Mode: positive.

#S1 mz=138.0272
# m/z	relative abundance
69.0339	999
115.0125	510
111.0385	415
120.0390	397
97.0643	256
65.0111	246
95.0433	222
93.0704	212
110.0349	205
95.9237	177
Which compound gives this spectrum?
Fragments with one fitting formula: 69.0339 C4H5O+. It comes off at 234 s. CE 40.

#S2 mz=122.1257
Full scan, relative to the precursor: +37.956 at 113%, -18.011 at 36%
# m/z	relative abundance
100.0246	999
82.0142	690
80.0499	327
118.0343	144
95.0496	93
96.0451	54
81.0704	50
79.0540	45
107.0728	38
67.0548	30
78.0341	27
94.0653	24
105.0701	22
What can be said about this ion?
Not annotated. It comes off at 235 s. CE 40.

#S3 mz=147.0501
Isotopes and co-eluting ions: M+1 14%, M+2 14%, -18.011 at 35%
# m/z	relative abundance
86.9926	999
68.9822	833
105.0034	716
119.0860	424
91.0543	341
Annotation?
Likely magnesium adduct ion: MgC4H11O4+. It comes off at 236 s. CE 40.

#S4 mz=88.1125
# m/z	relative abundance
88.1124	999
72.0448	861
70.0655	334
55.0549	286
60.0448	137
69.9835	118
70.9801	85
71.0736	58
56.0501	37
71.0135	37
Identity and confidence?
Unassigned. The spectrum may be mixed. It comes off at 237 s. CE 40.

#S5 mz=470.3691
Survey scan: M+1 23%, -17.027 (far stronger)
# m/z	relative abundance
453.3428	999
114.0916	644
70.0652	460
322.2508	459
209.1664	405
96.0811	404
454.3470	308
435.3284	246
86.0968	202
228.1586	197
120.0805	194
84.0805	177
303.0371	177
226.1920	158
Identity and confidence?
Best ion formula, uncertain: C24H48N5O4+. It comes off at 247 s. CE 40.
Annotated peaks: 70.0652 C4H8N+; 84.0805 C5H10N+; 86.0968 C5H12N+; 96.0811 C6H10N+; 114.0916 C6H12NO+; 120.0805 C8H10N+; 226.1920 C12H24N3O+; 322.2508 C20H34O3+•; 453.3428 C24H45N4O4+ loss of NH3
Candidates for C24H44N4O4 [M+NH4]+, with the chance of each: O=C1CCCCCNC(=O)CCCCCNC(=O)CCCCCNC(=O)CCCCCN1 0.33; something else 0.67

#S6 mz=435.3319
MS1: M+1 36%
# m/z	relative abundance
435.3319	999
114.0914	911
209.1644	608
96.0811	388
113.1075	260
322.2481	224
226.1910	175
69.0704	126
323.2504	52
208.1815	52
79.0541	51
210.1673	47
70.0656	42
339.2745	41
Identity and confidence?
Best ion formula, uncertain: C24H43N4O3+. This ion alone may not settle the call. It comes off at 247 s. CE 40.
Annotated peaks: 69.0704 C5H9+; 70.0656 C4H8N+; 79.0541 C6H7+; 96.0811 C6H10N+; 113.1075 C6H13N2+; 114.0914 C6H12NO+; 208.1815 C12H22N3+; 209.1644 C12H21N2O+; 226.1910 C12H24N3O+; 435.3319 C24H43N4O3+ (precursor)

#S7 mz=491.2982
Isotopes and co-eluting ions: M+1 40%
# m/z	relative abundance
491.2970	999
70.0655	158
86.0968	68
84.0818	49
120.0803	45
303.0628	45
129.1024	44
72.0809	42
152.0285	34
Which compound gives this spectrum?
Fragments with one fitting formula: 129.1024 C6H13N2O+, 86.0968 C5H12N+, 72.0809 C4H10N+, 70.0655 C4H8N+. It comes off at 247 s. CE 40.

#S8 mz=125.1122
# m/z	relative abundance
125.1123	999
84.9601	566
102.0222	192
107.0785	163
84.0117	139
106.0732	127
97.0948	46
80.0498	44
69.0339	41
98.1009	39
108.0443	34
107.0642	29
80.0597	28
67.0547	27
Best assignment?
Unassigned. The spectrum may be mixed. It comes off at 251 s. CE 40.

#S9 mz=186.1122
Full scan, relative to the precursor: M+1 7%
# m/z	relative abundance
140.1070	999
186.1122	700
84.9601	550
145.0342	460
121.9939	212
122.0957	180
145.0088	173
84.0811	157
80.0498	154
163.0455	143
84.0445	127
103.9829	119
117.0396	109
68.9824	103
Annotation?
C9H16NO3+; most likely C9H15NO3 as [M+H]+. No structure assigned. It comes off at 259 s. CE 40.

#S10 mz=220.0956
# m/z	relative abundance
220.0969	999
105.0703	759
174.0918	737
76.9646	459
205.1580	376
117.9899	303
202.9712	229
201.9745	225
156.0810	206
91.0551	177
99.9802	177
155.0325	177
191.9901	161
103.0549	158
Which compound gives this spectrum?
Best ion formula, uncertain: C12H14NO3+. This spectrum alone may not be enough to confirm it. It comes off at 263 s. CE 40.

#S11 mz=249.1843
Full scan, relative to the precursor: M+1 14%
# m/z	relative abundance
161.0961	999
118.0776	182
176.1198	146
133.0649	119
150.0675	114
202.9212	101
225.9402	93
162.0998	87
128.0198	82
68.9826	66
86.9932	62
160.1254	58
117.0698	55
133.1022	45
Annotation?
C16H25O2+; most likely C16H24O2 as [M+H]+. No structure assigned. It comes off at 270 s. CE 40.
Annotated peaks: 117.0698 C9H9+; 118.0776 C9H10+•; 133.0649 C9H9O+; 133.1022 C10H13+; 150.0675 C9H10O2+•; 161.0961 C11H13O+ loss of C5H12O; 176.1198 C12H16O+•

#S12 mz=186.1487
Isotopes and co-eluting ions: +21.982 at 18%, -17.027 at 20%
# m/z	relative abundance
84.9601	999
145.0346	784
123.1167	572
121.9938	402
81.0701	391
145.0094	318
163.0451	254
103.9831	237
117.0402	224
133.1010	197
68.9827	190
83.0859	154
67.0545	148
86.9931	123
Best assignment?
Best ion formula, uncertain: C10H20NO2+. Much of the strong signal is not assigned to this ion. It comes off at 272 s. CE 40.

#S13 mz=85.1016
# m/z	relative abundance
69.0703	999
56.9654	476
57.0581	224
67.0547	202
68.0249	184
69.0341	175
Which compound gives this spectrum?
Fragments with one fitting formula: 69.0703 C5H9+. The spectrum may be mixed. It comes off at 276 s. CE 40.

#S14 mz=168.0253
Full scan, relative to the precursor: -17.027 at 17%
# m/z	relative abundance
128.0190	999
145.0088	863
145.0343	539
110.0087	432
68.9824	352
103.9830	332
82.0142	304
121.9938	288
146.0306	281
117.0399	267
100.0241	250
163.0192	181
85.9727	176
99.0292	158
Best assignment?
Likely magnesium adduct ion: MgC4H6N3O3+. It comes off at 278 s. CE 40.

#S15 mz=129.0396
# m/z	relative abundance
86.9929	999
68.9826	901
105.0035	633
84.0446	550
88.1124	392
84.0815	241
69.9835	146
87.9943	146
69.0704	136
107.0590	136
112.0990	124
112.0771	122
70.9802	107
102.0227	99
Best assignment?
Likely magnesium adduct ion: MgC4H9O3+. The spectrum may be mixed. It comes off at 279 s. CE 40.

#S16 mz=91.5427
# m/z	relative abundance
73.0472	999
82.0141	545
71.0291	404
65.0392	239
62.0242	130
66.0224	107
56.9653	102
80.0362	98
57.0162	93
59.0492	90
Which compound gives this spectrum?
No annotation. The spectrum may be mixed. It comes off at 283 s. CE 40.

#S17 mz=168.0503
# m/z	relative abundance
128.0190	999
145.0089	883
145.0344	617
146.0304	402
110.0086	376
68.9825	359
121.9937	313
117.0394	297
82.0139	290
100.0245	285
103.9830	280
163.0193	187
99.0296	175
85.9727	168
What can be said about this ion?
Likely magnesium adduct ion: MgC6H10NO3+. It comes off at 290 s. CE 40.

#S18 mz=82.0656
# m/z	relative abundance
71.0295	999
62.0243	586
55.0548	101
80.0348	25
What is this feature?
Fragments with one fitting formula: 55.0548 C4H7+. The spectrum may be mixed. It comes off at 291 s. CE 40.

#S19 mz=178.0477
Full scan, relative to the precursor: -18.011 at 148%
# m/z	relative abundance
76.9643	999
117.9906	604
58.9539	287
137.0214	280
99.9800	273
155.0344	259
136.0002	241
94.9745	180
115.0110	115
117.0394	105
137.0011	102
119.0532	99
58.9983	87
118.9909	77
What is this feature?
Mass differences fit C3H6 to 136.0002. It comes off at 300 s. CE 40.

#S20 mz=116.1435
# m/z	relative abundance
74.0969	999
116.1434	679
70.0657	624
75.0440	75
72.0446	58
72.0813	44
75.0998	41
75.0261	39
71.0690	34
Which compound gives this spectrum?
C7H18N+; most likely C7H17N as [M+H]+. No structure assigned. Class: Organonitrogen compounds. It comes off at 301 s. CE 40.
Annotated peaks: 72.0813 C4H10N+ loss of C3H8; 74.0969 C4H12N+ loss of C3H6; 116.1434 C7H18N+ (precursor)

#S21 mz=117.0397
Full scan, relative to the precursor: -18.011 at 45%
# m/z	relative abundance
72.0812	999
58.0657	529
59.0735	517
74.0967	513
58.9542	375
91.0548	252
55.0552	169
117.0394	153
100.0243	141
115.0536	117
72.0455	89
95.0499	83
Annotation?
No annotation. It comes off at 304 s. CE 40.

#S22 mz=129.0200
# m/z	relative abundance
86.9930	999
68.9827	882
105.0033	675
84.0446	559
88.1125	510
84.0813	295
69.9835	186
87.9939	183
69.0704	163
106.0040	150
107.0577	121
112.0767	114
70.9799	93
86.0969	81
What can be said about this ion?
No annotation. The spectrum may be mixed. It comes off at 314 s. CE 40.

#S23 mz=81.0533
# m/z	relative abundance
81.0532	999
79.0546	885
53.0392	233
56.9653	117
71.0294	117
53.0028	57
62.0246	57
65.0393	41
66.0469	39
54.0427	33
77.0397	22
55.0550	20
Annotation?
No confident match or formula. The spectrum may be mixed. It comes off at 323 s. CE 40.

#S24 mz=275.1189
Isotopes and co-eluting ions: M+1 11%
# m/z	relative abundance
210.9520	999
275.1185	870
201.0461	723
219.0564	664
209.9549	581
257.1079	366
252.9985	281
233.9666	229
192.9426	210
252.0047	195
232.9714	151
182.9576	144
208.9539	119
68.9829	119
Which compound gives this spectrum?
Mass differences fit H2O to 257.1079, C4H8 to 219.0564. It comes off at 332 s. CE 40.

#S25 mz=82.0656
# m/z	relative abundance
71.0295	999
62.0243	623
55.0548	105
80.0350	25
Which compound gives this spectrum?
Fragments with one fitting formula: 55.0548 C4H7+. The spectrum may be mixed. It comes off at 337 s. CE 40.

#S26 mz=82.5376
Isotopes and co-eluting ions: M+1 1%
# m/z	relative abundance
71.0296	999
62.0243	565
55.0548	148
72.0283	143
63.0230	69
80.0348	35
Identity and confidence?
Unassigned. It comes off at 346 s. CE 40.

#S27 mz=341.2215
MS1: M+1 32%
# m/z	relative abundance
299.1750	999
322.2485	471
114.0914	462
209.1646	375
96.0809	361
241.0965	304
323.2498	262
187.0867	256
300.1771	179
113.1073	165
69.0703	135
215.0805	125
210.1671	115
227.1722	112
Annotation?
Mass differences fit C3H6 to 299.1750. Fragments with one fitting formula: 114.0914 C6H12NO+, 113.1073 C6H13N2+, 96.0809 C6H10N+, 69.0703 C5H9+. It comes off at 349 s. CE 40.

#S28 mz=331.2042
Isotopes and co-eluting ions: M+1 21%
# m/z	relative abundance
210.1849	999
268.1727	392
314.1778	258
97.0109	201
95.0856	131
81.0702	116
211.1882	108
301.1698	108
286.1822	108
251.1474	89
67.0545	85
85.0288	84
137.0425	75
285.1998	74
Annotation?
Mass differences fit NH3 to 314.1778. Formula candidates: C16H31N2O3S+ 0.85. If right, neutral C16H30N2O3S, [M+H]+. If C16H31N2O3S+: fragment formulas: 314.1778 C16H28NO3S+, 285.1998 C15H29N2OS+, 268.1727 C15H26NOS+, 251.1474 C15H23OS+, 210.1849 C13H24NO+, 137.0425 C8H9S+, 97.0109 C5H5S+, 95.0856 C7H11+, 85.0288 C4H5O2+, 81.0702 C6H9+, 67.0545 C5H7+. It comes off at 349 s. CE 40.

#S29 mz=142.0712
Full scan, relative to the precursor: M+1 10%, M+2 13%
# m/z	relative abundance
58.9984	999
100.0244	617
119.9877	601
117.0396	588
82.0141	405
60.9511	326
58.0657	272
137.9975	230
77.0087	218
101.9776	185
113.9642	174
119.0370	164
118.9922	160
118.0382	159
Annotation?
Mass differences fit C3H6 to 100.0244. It comes off at 350 s. CE 40.

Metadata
Source: Homo sapiens
MS platform: Thermo Q Exactive HF-X Orbitrap
Method: positive ion mode
Genotype: ESRP1 knockdown (shRNA)
Strain: SNU-668 Erastin-resistant
Material: gastric cancer cells
Run details: sample source: siESRP1_2; chromatography: Reversed phase; ACQUITY UPLC HSS T3 (100 x 2.1 mm, 1.8 µm)
Dataset: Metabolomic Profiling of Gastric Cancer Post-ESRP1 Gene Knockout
